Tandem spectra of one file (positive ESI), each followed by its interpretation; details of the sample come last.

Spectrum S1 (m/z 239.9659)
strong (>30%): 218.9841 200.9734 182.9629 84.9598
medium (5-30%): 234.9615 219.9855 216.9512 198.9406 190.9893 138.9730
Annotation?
Likely inorganic or metal-containing ion. RT = 2.2 min

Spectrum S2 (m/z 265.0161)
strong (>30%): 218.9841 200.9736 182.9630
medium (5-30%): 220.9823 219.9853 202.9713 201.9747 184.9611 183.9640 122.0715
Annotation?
Likely inorganic or metal-containing ion. RT = 2.3 min

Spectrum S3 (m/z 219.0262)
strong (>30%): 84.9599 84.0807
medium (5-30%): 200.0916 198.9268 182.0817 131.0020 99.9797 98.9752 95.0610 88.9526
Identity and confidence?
Unknown. RT = 2.3 min

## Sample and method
Instrument: maXis
Preparation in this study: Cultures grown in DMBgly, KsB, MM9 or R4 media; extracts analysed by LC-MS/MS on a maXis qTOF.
This injection: medium: R4; run type: medium control
Data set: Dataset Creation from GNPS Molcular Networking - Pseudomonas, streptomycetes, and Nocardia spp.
